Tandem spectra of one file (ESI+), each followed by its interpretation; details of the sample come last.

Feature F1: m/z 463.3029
above 30% of base peak:
337.1613 [C16H26NaO6+ (loss of C9H18)], 377.1926 [C19H30NaO6+ (loss of C6H14)]
5-30%:
199.0938 [C8H16NaO4+], 215.0886 [C8H16NaO5+], 243.1198 [C10H20NaO5+], 338.1649, 378.1961, 463.3011 [precursor]
Which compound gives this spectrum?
Tentatively CCCCCCC(C)(C)c1ccc(OCCOCCOCCOCCOCCO)cc1 or a related isomer (C25H44O6, [M+Na]+). Class: Benzene and substituted derivatives. Confidence 0.51. Eluted at 26.0 min.
Ranked candidates for C25H44O6 [M+Na]+: CCCCCCC(C)(C)c1ccc(OCCOCCOCCOCCOCCO)cc1, p=0.28 | CCC(C)(CC(C)(C)C)c1ccc(OCCOCCOCCOCCOCCO)cc1 (in silico), p=0.04 | none of these, p=0.68

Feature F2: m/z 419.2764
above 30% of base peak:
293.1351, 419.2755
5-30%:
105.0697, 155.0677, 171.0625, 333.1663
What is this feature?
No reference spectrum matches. No formula scored well. Eluted at 26.0 min.

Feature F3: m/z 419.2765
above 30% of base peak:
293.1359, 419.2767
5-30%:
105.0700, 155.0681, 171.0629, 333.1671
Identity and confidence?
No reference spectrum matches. No formula scored well. Eluted at 26.1 min.

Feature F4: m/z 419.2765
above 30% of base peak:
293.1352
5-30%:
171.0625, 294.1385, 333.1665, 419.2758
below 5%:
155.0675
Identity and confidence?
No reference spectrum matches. Formula candidates: C23H40NaO5+ (score 0.08, explains 64%). Eluted at 26.2 min.

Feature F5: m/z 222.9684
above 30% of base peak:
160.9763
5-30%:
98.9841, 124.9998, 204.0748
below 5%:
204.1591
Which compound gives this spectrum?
Tentative composition C4H10Cl2O4P+. Class: Organic phosphoric acids and derivatives. May be an in-source fragment. Confidence 0.71. Eluted at 26.4 min.

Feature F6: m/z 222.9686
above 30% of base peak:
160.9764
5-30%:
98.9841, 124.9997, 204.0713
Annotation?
Tentative composition C4H10Cl2O4P+. Class: Organic phosphoric acids and derivatives. May be an in-source fragment. Confidence 0.71. Eluted at 26.6 min.

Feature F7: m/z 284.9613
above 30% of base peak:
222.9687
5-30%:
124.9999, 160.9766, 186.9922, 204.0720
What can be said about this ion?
Tentatively Tris(2-chloroethyl) phosphate, O=P(OCCCl)(OCCCl)OCCCl or a related isomer (C6H12Cl3O4P, [M+H]+). Class: Organic phosphoric acids and derivatives. Confidence 0.56. Eluted at 26.7 min.
Ranked candidates for C6H12Cl3O4P [M+H]+: Tris(2-chloroethyl) phosphate, O=P(OCCCl)(OCCCl)OCCCl, p=0.43 | none of these, p=0.57

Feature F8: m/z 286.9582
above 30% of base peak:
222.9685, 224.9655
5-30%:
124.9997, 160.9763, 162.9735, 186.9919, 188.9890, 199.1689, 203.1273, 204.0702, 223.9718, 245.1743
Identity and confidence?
Tentative composition C6H13Cl3O4P+. The selected precursor is its M+2 isotope peak. Eluted at 26.7 min.

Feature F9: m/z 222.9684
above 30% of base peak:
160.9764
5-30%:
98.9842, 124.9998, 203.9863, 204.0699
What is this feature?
Tentative composition C4H10Cl2O4P+. Class: Organic phosphoric acids and derivatives. May be an in-source fragment. Confidence 0.71. Eluted at 26.8 min.

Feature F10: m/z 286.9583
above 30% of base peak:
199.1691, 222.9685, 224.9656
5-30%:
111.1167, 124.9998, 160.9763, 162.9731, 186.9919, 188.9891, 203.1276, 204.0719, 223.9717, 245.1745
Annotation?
Composition C6H13Cl3O4P+; not identified further. The selected precursor is its M+2 isotope peak. Eluted at 26.9 min.

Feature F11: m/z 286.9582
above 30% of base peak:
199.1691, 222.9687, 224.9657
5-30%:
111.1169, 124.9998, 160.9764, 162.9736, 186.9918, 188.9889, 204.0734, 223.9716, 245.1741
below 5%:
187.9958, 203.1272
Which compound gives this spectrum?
Tentative composition C6H13Cl3O4P+. The selected precursor is its M+2 isotope peak. Eluted at 26.9 min.

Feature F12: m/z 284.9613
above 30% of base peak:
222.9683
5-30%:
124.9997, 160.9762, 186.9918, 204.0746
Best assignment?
Tentatively Tris(2-chloroethyl) phosphate, O=P(OCCCl)(OCCCl)OCCCl or a related isomer (C6H12Cl3O4P, [M+H]+). Confidence 0.55. Eluted at 27.0 min.
Ranked candidates for C6H12Cl3O4P [M+H]+: Tris(2-chloroethyl) phosphate, O=P(OCCCl)(OCCCl)OCCCl, p=0.43 | none of these, p=0.57

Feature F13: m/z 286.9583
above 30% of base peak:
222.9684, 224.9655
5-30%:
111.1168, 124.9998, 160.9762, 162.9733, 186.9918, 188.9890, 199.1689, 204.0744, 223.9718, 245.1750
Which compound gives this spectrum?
Composition C6H13Cl3O4P+; not identified further. The selected precursor is its M+2 isotope peak. Eluted at 27.0 min.

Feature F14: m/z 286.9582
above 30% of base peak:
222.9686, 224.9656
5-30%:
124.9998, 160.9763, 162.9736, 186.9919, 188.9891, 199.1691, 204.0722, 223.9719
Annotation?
Tentative composition C6H13Cl3O4P+. The selected precursor is its M+2 isotope peak. Eluted at 27.1 min.

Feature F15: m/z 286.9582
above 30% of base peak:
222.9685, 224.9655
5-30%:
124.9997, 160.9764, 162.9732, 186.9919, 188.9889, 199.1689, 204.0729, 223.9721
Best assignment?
Composition C6H13Cl3O4P+; not identified further. The selected precursor is its M+2 isotope peak. Eluted at 27.2 min.

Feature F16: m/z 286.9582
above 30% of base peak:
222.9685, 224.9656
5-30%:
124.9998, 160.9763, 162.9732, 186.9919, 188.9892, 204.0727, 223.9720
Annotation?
Tentative composition C6H13Cl3O4P+. The selected precursor is its M+2 isotope peak. Eluted at 27.4 min.

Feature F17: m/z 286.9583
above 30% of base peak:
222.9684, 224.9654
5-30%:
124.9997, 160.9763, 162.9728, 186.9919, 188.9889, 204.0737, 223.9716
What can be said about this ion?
Tentative composition C6H13Cl3O4P+. The selected precursor is its M+2 isotope peak. Eluted at 27.4 min.

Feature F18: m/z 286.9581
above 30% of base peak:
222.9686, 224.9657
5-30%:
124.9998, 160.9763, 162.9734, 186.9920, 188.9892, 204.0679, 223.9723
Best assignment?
Tentative composition C6H13Cl3O4P+. The selected precursor is its M+2 isotope peak. Eluted at 27.6 min.

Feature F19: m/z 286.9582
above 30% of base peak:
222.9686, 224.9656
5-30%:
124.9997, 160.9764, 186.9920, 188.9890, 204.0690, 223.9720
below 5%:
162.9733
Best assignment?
Tentative composition C6H13Cl3O4P+. The selected precursor is its M+2 isotope peak. Eluted at 27.6 min.

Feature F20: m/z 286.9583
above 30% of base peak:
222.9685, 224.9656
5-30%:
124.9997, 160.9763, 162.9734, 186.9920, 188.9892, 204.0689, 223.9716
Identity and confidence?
Composition C6H13Cl3O4P+; not identified further. The selected precursor is its M+2 isotope peak. Eluted at 27.7 min.

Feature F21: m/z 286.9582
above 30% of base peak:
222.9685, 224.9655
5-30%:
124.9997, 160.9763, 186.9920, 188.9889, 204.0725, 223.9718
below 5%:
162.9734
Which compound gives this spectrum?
Tentative composition C6H13Cl3O4P+. The selected precursor is its M+2 isotope peak. Eluted at 27.9 min.

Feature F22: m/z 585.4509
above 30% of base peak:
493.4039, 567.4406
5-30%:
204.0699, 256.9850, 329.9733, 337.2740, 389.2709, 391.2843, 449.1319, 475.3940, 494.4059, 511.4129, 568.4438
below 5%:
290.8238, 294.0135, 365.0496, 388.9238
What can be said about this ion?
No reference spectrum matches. Formula candidates: C37H61O5+ (score 0.90, explains 42%). Assuming C37H61O5+: assigned ions: 567.4406 C37H59O4+, 493.4039 C34H53O2+, 475.3940 C34H51O+, 391.2843 C24H39O4+, 337.2740 C21H37O3+. Precursor loses H2O to 567.4406. Eluted at 28.1 min.

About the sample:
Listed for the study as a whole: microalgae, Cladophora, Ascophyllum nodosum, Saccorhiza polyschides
MS platform: LTQ Orbitrap
Study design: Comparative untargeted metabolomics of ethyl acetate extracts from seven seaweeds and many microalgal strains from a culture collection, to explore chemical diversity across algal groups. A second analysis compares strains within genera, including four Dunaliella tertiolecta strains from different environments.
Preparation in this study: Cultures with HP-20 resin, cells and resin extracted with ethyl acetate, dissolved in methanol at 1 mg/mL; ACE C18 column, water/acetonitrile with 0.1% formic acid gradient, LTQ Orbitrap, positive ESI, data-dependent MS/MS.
Material: microalgal culture extract
Strain: CCAP 66-1A
Extract: ethyl acetate
Dataset: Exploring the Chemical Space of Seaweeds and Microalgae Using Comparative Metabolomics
